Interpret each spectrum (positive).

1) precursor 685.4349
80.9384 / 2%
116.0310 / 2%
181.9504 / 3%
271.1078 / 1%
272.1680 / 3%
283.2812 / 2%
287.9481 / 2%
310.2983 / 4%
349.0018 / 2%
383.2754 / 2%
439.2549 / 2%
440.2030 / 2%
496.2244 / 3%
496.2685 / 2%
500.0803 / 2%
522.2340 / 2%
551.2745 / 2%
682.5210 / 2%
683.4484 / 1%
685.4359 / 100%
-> Ion formula C42H63NaO4P+; adduct and structure open. This ion alone may not settle the call. Retention 9.5 min.

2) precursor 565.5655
281.2956 / 25% <C18H37N2+>
282.2778 / 100% <C18H36NO+>
283.2816 / 18%
299.3040 / 33% <C18H39N2O+>
300.3040 / 4%
309.3253 / 19% <C20H41N2+>
310.3088 / 96% <C20H40NO+>
311.3126 / 20%
327.3350 / 33% <C20H43N2O+>
328.3378 / 5%
547.5663 / 2%
565.5667 / 57% <C36H73N2O2+ (precursor)>
-> Likely N-[2-(hexadecanoylamino)ethyl]octadecanamide, CCCCCCCCCCCCCCCCCC(=O)NCCNC(=O)CCCCCCCCCCCCCCC or a close isomer (C36H72N2O2, [M+H]+). Likely class: Fatty Acyls. Estimated probability 0.73. Retention 9.5 min.
Structure candidates for C36H72N2O2 [M+H]+, most likely first: N-[2-(hexadecanoylamino)ethyl]octadecanamide, CCCCCCCCCCCCCCCCCC(=O)NCCNC(=O)CCCCCCCCCCCCCCC (73%); something else (27%)

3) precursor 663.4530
91.0433 / 4%
117.0560 / 3%
132.0862 / 4%
137.0531 / 3%
196.9773 / 4%
251.0415 / 20%
307.1132 / 6% <C23H15O+>
308.1094 / 4%
312.2930 / 3%
327.0738 / 20%
328.0760 / 6%
332.9103 / 4%
354.9613 / 3%
363.1790 / 3%
368.1062 / 4%
381.8209 / 3%
383.1439 / 22%
384.0881 / 3%
384.1404 / 6%
439.0247 / 3%
439.2033 / 54% <C26H32O4P+>
440.2121 / 15% <C26H33O4P+•>
475.0087 / 3%
495.2628 / 52% <C30H40O4P+>
496.2701 / 18% <C30H41O4P+•>
497.2528 / 4%
505.0383 / 3%
551.3259 / 28% <C34H48O4P+>
552.3254 / 6%
607.2587 / 5%
607.3875 / 73% <C38H56O4P+ (loss of C4H8)>
608.3890 / 34%
609.3987 / 7%
660.6491 / 3%
661.4471 / 10%
663.4513 / 100%
-> Tentatively Tris(2,4-di-tert-butylphenyl)phosphate, CC(C)(C)c1ccc(OP(=O)(Oc2ccc(C(C)(C)C)cc2C(C)(C)C)Oc2ccc(C(C)(C)C)cc2C(C)(C)C)c(C(C)(C)C)c1 or a related isomer (C42H63O4P, [M+H]+). Estimated probability 0.70. Retention 9.5 min.
Structure candidates for C42H63O4P [M+H]+, most likely first: Tris(2,4-di-tert-butylphenyl)phosphate, CC(C)(C)c1ccc(OP(=O)(Oc2ccc(C(C)(C)C)cc2C(C)(C)C)Oc2ccc(C(C)(C)C)cc2C(C)(C)C)c(C(C)(C)C)c1 (22%); something else (78%)

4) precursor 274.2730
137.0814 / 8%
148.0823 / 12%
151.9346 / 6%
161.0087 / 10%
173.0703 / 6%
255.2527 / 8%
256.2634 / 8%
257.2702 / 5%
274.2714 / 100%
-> Ion formula probably C16H36NO2+. A better scan would help confirm this. Retention 9.6 min.

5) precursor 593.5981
309.3263 / 20% <C20H41N2+>
310.3089 / 100% <C20H40NO+>
311.3134 / 17%
312.3191 / 3%
327.2837 / 2%
327.3367 / 48% <C20H43N2O+>
328.3397 / 6%
355.3658 / 3%
575.6032 / 3%
590.4093 / 2%
593.5978 / 52% <C38H77N2O2+ (precursor)>
-> Likely CCCCCCCCCCCCCCCCCC(=O)NCCNC(=O)CCCCCCCCCCCCCCCCC or a close isomer (C38H76N2O2, [M+H]+). Likely class: Fatty Acyls. Estimated probability 0.74. Retention 9.7 min.
Structure candidates for C38H76N2O2 [M+H]+, most likely first: CCCCCCCCCCCCCCCCCC(=O)NCCNC(=O)CCCCCCCCCCCCCCCCC (74%); something else (26%)

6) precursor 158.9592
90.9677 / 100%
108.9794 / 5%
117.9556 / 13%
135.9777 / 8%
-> Likely inorganic or metal-containing ion. A better scan would help confirm this. Estimated probability 0.54. Retention 9.8 min.

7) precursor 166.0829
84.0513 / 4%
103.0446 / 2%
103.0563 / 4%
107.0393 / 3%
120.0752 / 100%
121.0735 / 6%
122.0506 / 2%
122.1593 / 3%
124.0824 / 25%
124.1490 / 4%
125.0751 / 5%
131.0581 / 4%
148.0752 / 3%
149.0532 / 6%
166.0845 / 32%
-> Tentative formulas, best first: C4H12N3O4+ (32% of fragment height). The first would be C4H11N3O4 as [M+H]+. Retention 9.8 min.

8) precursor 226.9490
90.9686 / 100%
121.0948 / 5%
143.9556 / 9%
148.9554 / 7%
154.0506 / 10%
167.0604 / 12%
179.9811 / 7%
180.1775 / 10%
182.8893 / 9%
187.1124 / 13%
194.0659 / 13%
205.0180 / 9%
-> Ion formula probably C5H7O4S3+. A better scan would help confirm this. Some main peaks are unassigned, so the spectrum may be mixed. Retention 9.9 min.

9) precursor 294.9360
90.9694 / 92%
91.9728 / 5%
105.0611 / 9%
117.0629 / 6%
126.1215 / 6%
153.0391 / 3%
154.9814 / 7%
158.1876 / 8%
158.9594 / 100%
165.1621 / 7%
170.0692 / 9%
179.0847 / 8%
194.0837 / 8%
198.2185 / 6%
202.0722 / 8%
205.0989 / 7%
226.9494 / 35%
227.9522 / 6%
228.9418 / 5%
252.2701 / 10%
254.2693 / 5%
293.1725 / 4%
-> Ion formula probably C6H8NaO6S3+. This ion alone may not settle the call. Some main peaks are unassigned, so the spectrum may be mixed. Retention 10.0 min.

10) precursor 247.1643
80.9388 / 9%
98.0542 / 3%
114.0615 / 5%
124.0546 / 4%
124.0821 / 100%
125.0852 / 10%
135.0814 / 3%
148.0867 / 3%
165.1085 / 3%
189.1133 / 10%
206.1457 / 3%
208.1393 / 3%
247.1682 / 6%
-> Ion formula probably C12H19N6+. A better scan would help confirm this. Some main peaks are unassigned, so the spectrum may be mixed. Retention 10.0 min.

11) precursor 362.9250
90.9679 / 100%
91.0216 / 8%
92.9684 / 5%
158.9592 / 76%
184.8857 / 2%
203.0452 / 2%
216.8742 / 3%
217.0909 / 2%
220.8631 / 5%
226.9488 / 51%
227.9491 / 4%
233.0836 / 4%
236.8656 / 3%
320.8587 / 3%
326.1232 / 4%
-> Likely inorganic or metal-containing ion. A better scan would help confirm this. Estimated probability 0.76. Retention 10.0 min.

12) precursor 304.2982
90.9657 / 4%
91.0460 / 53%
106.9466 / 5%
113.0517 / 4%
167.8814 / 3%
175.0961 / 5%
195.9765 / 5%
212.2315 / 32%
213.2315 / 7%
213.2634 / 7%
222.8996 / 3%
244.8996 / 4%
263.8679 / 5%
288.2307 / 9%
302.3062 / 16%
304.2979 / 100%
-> Ion formula C21H38N+; adduct and structure open. Some main peaks are unassigned, so the spectrum may be mixed. Retention 10.0 min.

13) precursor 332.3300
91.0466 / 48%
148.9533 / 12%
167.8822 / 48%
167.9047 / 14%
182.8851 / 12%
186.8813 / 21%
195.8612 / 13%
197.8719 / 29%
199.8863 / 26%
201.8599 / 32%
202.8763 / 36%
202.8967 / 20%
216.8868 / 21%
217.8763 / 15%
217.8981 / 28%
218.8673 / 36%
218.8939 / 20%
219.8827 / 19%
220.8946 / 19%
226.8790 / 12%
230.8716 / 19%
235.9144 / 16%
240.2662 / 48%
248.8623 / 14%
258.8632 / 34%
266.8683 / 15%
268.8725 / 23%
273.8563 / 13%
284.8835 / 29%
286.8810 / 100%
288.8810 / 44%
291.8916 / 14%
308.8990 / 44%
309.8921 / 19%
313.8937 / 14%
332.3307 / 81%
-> Ion formula probably C23H42N+. A better scan would help confirm this. Some main peaks are unassigned, so the spectrum may be mixed. Retention 10.0 min.

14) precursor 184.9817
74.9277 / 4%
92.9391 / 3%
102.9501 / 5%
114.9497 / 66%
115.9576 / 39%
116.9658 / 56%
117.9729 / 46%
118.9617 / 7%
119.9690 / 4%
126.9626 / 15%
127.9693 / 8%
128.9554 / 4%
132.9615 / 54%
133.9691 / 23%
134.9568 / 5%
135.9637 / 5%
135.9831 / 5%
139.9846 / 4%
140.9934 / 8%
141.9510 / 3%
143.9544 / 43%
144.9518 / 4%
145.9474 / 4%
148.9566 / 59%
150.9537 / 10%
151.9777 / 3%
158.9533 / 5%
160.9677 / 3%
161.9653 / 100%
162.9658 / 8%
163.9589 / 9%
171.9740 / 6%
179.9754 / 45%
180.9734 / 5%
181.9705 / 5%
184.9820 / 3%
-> Likely inorganic or metal-containing ion. Estimated probability 0.80. Retention 10.0 min.

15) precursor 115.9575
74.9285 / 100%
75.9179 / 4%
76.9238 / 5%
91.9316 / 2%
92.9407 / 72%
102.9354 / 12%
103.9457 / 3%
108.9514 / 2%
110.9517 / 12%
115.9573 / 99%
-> Likely inorganic or metal-containing ion. Estimated probability 0.80. Retention 10.0 min.

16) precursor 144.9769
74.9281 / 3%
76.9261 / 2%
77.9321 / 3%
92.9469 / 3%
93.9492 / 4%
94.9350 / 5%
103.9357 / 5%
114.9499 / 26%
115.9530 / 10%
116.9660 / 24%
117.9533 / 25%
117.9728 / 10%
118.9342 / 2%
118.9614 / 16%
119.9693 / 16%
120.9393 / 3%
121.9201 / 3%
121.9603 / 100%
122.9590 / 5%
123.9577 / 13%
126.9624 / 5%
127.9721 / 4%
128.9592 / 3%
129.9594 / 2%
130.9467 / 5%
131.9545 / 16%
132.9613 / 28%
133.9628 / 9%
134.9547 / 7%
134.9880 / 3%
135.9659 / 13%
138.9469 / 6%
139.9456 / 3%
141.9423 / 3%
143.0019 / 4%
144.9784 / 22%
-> Likely inorganic or metal-containing ion. Estimated probability 0.80. Retention 10.0 min.

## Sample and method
Organism listed for the study: Homo sapiens
Instrument: maXis
Setting: aerobic
Method: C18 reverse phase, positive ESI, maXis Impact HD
Medium: tryptic soy broth
Extract: SPE, 100% methanol elution
Material: culture supernatant
Project: HMP cultures full set
